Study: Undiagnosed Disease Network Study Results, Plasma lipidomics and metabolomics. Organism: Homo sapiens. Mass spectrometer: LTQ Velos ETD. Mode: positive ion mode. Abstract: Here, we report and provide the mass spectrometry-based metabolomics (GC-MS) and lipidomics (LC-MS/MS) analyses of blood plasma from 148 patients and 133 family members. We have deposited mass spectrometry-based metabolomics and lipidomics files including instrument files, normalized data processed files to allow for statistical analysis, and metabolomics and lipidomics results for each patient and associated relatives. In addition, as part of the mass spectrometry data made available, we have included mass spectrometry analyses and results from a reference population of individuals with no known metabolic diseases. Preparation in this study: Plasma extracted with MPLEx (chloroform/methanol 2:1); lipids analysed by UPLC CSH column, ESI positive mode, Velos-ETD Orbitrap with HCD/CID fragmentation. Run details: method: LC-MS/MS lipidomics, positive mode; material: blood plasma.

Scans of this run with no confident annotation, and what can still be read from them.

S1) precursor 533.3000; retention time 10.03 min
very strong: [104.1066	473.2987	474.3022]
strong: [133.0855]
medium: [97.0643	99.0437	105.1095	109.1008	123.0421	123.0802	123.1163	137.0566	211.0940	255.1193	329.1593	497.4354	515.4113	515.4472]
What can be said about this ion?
By mass alone: 133.0855 C6H13O3+, 123.0802 C8H11O+, 104.1066 C5H14NO+, 99.0437 C5H7O2+, 97.0643 C6H9O+. Commonly read as 133.0855 (polyethylene glycol unit), 104.1066 (choline), though other structures fit. Formula: undetermined. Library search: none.

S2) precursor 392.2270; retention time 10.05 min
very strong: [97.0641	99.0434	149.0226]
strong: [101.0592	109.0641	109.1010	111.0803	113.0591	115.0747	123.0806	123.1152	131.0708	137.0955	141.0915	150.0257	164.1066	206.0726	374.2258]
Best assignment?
By mass alone: 164.1066 C10H14NO+, 137.0955 C9H13O+, 123.0806 C8H11O+, 115.0747 C6H11O2+, 113.0591 C6H9O2+, 111.0803 C7H11O+, 109.1010 C8H13+, 109.0641 C7H9O+, 101.0592 C5H9O2+, 99.0434 C5H7O2+, 97.0641 C6H9O+. Formula: undetermined. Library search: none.

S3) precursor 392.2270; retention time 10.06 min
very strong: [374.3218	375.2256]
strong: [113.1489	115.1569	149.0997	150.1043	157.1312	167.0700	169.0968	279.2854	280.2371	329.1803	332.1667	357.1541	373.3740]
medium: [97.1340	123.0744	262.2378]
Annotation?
By mass alone: 169.0968 C8H13N2O2+, 167.0700 C9H11O3+. Formula: undetermined. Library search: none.

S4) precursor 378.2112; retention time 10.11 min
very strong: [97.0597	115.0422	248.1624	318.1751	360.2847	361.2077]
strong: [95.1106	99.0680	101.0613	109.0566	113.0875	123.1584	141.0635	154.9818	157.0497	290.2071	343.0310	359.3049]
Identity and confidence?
Best ion formula, uncertain: C17H32NO8+. This scan alone may not settle the call.

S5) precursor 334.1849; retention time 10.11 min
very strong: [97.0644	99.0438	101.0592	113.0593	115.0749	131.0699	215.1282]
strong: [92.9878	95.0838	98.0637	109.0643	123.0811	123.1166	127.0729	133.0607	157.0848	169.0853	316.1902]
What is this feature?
Best ion formula, uncertain: C15H28NO7+. The call may need more than this one scan.
Peaks:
- 169.0853 = C9H13O3+
- 157.0848 = C8H13O3+
- 131.0699 = C6H11O3+
- 123.1166 = C9H15+
- 123.0811 = C8H11O+
- 115.0749 = C6H11O2+
- 113.0593 = C6H9O2+
- 109.0643 = C7H9O+
- 101.0592 = C5H9O2+
- 99.0438 = C5H7O2+
- 97.0644 = C6H9O+

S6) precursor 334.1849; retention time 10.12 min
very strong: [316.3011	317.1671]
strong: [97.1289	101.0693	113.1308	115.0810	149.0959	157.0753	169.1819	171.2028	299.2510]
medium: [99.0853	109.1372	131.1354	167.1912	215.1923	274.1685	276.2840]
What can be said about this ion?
By mass alone: 157.0753 C10H9N2+, 149.0959 C10H13O+. Formula: undetermined. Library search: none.

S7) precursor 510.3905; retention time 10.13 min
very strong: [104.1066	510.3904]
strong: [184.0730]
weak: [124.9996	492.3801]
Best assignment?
Probably LPC O-18:0, C26H56NO6P, as [M+H]+.
Peaks:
- 510.3904 = C26H57NO6P+ (precursor)
- 184.0730 = C5H15NO4P+
- 104.1066 = C5H14NO+

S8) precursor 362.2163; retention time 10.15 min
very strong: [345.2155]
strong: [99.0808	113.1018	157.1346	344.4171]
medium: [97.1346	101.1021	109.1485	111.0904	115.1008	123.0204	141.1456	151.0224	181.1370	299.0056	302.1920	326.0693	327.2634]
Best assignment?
Ion formula C17H32NO7+; adduct and structure open. This scan alone may not settle the call.

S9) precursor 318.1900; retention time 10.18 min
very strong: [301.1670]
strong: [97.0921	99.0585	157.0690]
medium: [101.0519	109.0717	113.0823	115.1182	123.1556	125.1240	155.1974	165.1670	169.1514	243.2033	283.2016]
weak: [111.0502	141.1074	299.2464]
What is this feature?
Best ion formula, uncertain: C15H28NO6+. This scan alone may not settle the call.

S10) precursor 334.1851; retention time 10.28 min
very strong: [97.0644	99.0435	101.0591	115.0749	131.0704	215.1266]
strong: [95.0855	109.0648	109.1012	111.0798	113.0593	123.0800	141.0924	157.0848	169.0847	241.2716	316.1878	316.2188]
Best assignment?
Best ion formula, uncertain: C15H28NO7+. The call may need more than this one scan.
Peaks:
- 215.1266 = C11H19O4+
- 169.0847 = C9H13O3+
- 157.0848 = C8H13O3+
- 131.0704 = C6H11O3+
- 123.0800 = C8H11O+
- 115.0749 = C6H11O2+
- 113.0593 = C6H9O2+
- 111.0798 = C7H11O+
- 109.1012 = C8H13+
- 109.0648 = C7H9O+
- 101.0591 = C5H9O2+
- 99.0435 = C5H7O2+
- 97.0644 = C6H9O+
- 95.0855 = C7H11+

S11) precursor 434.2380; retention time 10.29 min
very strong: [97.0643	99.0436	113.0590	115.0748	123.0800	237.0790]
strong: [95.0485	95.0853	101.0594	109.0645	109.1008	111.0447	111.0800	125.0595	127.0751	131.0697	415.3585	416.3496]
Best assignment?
Best ion formula, uncertain: C20H36NO9+.
Peaks:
- 131.0697 = C6H11O3+
- 127.0751 = C7H11O2+
- 125.0595 = C7H9O2+
- 123.0800 = C8H11O+
- 115.0748 = C6H11O2+
- 113.0590 = C6H9O2+
- 111.0800 = C7H11O+
- 111.0447 = C6H7O2+
- 109.1008 = C8H13+
- 109.0645 = C7H9O+
- 101.0594 = C5H9O2+
- 99.0436 = C5H7O2+
- 97.0643 = C6H9O+
- 95.0853 = C7H11+
- 95.0485 = C6H7O+

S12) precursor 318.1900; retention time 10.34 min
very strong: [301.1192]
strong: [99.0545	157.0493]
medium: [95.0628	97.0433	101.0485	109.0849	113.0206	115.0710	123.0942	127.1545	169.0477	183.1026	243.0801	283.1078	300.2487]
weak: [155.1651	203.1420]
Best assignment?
Ion formula C15H28NO6+; adduct and structure open. This scan alone may not settle the call. Some main peaks are unassigned, so the spectrum may be mixed.

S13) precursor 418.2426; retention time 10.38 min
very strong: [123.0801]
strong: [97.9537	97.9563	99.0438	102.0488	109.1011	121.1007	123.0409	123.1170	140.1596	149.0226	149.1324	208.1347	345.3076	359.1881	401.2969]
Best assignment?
By mass alone: 149.1324 C11H17+, 123.1170 C9H15+, 123.0801 C8H11O+, 121.1007 C9H13+, 109.1011 C8H13+, 99.0438 C5H7O2+. Formula: undetermined. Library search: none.

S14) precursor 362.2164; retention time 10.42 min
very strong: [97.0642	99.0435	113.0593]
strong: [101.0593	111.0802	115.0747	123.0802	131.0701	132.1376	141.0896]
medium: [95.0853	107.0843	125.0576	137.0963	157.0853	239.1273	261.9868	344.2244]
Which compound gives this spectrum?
Likely formula C17H28O7 ([M+NH4]+, ion C17H32NO7+).
Peaks:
- 157.0853 = C8H13O3+
- 137.0963 = C9H13O+
- 131.0701 = C6H11O3+
- 123.0802 = C8H11O+
- 115.0747 = C6H11O2+
- 113.0593 = C6H9O2+
- 111.0802 = C7H11O+
- 107.0843 = C8H11+
- 101.0593 = C5H9O2+
- 99.0435 = C5H7O2+
- 97.0642 = C6H9O+
- 95.0853 = C7H11+

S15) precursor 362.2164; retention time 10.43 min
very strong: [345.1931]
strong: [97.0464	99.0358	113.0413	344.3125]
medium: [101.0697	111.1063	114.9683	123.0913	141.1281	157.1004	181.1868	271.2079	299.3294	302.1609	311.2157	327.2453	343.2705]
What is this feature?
Ion formula C17H32NO7+; adduct and structure open. This scan alone may not settle the call.

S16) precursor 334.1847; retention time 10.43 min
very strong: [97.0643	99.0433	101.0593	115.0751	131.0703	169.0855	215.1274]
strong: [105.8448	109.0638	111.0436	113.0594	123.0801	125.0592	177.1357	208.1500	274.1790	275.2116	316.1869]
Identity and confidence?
Best ion formula, uncertain: C15H28NO7+. The call may need more than this one scan.
Peaks:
- 215.1274 = C11H19O4+
- 169.0855 = C9H13O3+
- 131.0703 = C6H11O3+
- 125.0592 = C7H9O2+
- 123.0801 = C8H11O+
- 115.0751 = C6H11O2+
- 113.0594 = C6H9O2+
- 111.0436 = C6H7O2+
- 109.0638 = C7H9O+
- 101.0593 = C5H9O2+
- 99.0433 = C5H7O2+
- 97.0643 = C6H9O+

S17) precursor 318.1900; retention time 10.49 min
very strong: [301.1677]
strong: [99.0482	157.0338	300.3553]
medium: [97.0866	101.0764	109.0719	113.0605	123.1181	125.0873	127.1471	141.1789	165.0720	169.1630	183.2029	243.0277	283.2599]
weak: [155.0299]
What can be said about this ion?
Ion formula C15H28NO6+; adduct and structure open. This scan alone may not settle the call.

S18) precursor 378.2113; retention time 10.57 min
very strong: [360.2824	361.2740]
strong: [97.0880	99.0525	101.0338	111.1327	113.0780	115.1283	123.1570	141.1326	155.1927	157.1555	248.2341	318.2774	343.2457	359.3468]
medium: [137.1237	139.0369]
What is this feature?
By mass alone: 101.0338 C3H5N2O2+. Formula: undetermined. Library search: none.

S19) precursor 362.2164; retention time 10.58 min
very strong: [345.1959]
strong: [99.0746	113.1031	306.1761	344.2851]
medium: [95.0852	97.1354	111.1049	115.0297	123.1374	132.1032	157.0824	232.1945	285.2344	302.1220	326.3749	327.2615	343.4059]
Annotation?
Ion formula C17H32NO7+; adduct and structure open. This scan alone may not settle the call. Some main peaks are unassigned, so the spectrum may be mixed.

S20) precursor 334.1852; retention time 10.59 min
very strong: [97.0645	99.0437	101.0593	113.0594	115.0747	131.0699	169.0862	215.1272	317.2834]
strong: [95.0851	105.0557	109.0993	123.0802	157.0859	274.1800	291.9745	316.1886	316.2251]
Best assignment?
Best ion formula, uncertain: C15H28NO7+. The call may need more than this one scan.
Peaks:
- 215.1272 = C11H19O4+
- 169.0862 = C9H13O3+
- 157.0859 = C8H13O3+
- 131.0699 = C6H11O3+
- 123.0802 = C8H11O+
- 115.0747 = C6H11O2+
- 113.0594 = C6H9O2+
- 101.0593 = C5H9O2+
- 99.0437 = C5H7O2+
- 97.0645 = C6H9O+
- 95.0851 = C7H11+

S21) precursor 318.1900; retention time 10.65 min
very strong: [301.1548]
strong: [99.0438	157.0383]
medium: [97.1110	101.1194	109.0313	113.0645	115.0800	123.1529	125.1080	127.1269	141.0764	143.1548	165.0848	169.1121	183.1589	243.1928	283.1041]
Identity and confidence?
Ion formula C15H28NO6+; adduct and structure open. This scan alone may not settle the call.

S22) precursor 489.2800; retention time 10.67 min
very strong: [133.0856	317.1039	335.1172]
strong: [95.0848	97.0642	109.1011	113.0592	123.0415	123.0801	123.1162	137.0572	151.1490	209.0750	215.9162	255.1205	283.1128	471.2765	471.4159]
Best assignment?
Best ion formula, uncertain: C26H42NaO7+.

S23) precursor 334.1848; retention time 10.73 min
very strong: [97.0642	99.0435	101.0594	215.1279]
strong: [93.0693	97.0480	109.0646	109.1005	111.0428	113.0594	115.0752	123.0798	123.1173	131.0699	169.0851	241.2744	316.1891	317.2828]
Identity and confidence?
Best ion formula, uncertain: C15H28NO7+. The call may need more than this one scan.
Peaks:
- 215.1279 = C11H19O4+
- 169.0851 = C9H13O3+
- 131.0699 = C6H11O3+
- 123.1173 = C9H15+
- 123.0798 = C8H11O+
- 115.0752 = C6H11O2+
- 113.0594 = C6H9O2+
- 109.1005 = C8H13+
- 109.0646 = C7H9O+
- 101.0594 = C5H9O2+
- 99.0435 = C5H7O2+
- 97.0642 = C6H9O+
- 93.0693 = C7H9+

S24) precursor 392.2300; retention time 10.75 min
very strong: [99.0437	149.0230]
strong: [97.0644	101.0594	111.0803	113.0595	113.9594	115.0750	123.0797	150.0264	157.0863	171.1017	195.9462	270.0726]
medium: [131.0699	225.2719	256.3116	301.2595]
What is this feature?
By mass alone: 171.1017 C9H15O3+, 131.0699 C6H11O3+, 123.0797 C8H11O+, 115.0750 C6H11O2+, 113.0595 C6H9O2+, 111.0803 C7H11O+, 101.0594 C5H9O2+, 99.0437 C5H7O2+, 97.0644 C6H9O+. Formula: undetermined. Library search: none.

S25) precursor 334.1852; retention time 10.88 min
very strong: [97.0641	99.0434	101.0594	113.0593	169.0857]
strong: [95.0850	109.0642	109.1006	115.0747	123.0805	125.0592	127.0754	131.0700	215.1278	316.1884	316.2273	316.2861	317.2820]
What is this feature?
Best ion formula, uncertain: C15H28NO7+. The call may need more than this one scan.
Peaks:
- 215.1278 = C11H19O4+
- 169.0857 = C9H13O3+
- 131.0700 = C6H11O3+
- 127.0754 = C7H11O2+
- 125.0592 = C7H9O2+
- 123.0805 = C8H11O+
- 115.0747 = C6H11O2+
- 113.0593 = C6H9O2+
- 109.1006 = C8H13+
- 109.0642 = C7H9O+
- 101.0594 = C5H9O2+
- 99.0434 = C5H7O2+
- 97.0641 = C6H9O+
- 95.0850 = C7H11+
